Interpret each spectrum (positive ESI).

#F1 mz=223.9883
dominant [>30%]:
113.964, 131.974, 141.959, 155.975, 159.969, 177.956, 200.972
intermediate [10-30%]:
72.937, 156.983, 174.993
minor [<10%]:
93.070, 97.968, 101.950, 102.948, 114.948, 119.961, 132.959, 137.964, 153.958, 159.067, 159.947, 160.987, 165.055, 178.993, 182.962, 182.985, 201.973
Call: Reads as inorganic or metal-containing ion. (p = 0.80). Eluted at 6.4 min.

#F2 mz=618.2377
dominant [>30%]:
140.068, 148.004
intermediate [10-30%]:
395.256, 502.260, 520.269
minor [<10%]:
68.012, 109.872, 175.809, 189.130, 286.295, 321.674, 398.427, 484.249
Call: Likely formula C26H45NO10S2 ([M+Na]+, ion C26H45NNaO10S2+). Likely class: Steroids and steroid derivatives. This ion alone may not settle the call. (p = 0.83). Eluted at 6.4 min.
Assigned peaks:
  140.068 C5H11NNaO2+
  520.269 C26H43NNaO6S+ (H2O4S lost)

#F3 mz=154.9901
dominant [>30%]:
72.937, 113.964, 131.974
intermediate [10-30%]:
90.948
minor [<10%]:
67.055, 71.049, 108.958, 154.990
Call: Reads as inorganic or metal-containing ion. (p = 0.80). Eluted at 6.4 min.

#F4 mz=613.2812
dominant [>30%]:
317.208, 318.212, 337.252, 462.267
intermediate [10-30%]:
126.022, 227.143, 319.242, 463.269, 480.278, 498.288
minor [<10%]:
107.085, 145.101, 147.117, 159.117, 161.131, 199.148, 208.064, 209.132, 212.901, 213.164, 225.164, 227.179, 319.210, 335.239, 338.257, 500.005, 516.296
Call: Ion formula C26H49N2O10S2+; adduct and structure open. Likely class: Steroids and steroid derivatives. (p = 0.91). Eluted at 6.4 min.
Assigned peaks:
  126.022 C2H8NO3S+
  159.117 C12H15+
  199.148 C15H19+
  208.064 C7H14NO4S+
  227.143 C16H19O+
  318.212 C19H30N2S+•

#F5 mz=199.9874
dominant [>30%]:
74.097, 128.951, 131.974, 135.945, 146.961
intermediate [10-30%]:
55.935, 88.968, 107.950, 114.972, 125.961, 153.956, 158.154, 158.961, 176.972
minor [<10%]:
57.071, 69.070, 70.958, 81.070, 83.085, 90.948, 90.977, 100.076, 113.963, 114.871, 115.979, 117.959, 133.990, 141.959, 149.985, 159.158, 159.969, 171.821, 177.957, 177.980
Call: Reads as inorganic or metal-containing ion. (p = 0.80). Eluted at 6.4 min.

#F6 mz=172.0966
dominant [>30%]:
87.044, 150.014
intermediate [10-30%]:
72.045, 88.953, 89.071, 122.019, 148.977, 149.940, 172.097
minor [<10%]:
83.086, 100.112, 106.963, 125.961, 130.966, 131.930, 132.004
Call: Tentative composition C8H14NO3+. Eluted at 6.5 min.

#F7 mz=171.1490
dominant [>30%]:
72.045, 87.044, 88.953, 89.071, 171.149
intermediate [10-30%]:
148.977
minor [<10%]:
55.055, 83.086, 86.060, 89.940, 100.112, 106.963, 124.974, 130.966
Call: Likely formula C9H18N2O ([M+H]+, ion C9H19N2O+). Some main peaks are unassigned, so the spectrum may be mixed. Eluted at 6.5 min.

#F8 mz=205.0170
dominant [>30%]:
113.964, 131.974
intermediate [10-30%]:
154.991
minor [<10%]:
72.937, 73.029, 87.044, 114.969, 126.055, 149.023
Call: Reads as inorganic or metal-containing ion. (p = 0.80). Eluted at 6.6 min.

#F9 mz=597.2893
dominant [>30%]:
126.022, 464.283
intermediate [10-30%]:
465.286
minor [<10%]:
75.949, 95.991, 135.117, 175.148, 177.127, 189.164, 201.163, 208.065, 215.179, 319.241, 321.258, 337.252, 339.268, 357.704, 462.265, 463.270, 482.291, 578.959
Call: Tentative composition C26H49N2O9S2+. A better scan would help confirm this. Eluted at 6.6 min.

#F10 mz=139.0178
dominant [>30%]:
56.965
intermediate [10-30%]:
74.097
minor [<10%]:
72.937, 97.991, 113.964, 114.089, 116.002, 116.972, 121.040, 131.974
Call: Reads as inorganic or metal-containing ion. (p = 0.80). Eluted at 6.6 min.

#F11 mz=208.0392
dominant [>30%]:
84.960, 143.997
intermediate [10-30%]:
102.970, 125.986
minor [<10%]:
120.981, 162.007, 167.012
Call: Reads as calcium adduct ion (CaC7H10N3O2+). (p = 0.80). Eluted at 6.6 min.

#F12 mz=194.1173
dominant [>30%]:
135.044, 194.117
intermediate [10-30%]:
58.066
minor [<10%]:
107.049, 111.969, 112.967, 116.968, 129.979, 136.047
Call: [M]+ of C11H16NO2; best candidate, uncertain: (4-carboxyphenyl)methyl-trimethylazanium, C[N+](C)(C)Cc1ccc(C(=O)O)cc1. (p = 0.58). Eluted at 6.6 min.
Ranked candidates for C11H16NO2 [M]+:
  (4-carboxyphenyl)methyl-trimethylazanium, C[N+](C)(C)Cc1ccc(C(=O)O)cc1 58%
  (3-carboxyphenyl)methyl-trimethylazanium, C[N+](C)(C)Cc1cccc(C(=O)O)c1 6%
  other 36%
Assigned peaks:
  58.066 C3H8N+
  135.044 C8H7O2+ (C3H9N lost)
  194.117 precursor

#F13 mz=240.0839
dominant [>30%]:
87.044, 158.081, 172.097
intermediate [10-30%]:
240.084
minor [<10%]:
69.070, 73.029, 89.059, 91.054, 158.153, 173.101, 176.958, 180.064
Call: Tentative composition C9H15NNaO5+. This ion alone may not settle the call. (p = 0.67). Eluted at 6.6 min.
Assigned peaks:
  87.044 C4H7O2+
  158.081 C7H12NO3+ (C2H3NaO2 lost)
  172.097 C8H14NO3+ (CHNaO2 lost)
  240.084 precursor

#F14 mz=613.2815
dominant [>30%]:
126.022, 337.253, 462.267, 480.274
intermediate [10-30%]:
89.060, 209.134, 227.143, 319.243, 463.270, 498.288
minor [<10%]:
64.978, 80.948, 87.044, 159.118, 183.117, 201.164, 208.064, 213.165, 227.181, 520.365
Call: Ion formula C26H49N2O10S2+; adduct and structure open. Likely class: Steroids and steroid derivatives. (p = 0.99). Eluted at 6.6 min.
Assigned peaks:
  89.060 C4H9O2+
  126.022 C2H8NO3S+
  183.117 C14H15+
  201.164 C15H21+
  208.064 C7H14NO4S+
  227.143 C16H19O+
  319.243 C24H31+
  337.253 C24H33O+

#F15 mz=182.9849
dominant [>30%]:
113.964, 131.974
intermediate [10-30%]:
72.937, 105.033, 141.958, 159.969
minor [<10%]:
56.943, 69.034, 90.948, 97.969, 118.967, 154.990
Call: Reads as inorganic or metal-containing ion. (p = 0.80). Eluted at 6.7 min.

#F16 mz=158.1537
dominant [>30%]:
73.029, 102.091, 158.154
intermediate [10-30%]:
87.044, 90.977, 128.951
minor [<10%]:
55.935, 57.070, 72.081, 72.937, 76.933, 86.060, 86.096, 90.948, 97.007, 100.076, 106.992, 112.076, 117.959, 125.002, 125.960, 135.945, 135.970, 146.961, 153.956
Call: Likely formula C9H19NO ([M+H]+, ion C9H20NO+). Eluted at 6.7 min.

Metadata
Organism: Mus musculus
MS platform: Q Exactive
Preparation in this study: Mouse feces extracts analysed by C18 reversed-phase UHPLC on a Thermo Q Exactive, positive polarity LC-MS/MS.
Material: feces
Medium: high-fat diet
Title: SEED - Fpr1
Accession: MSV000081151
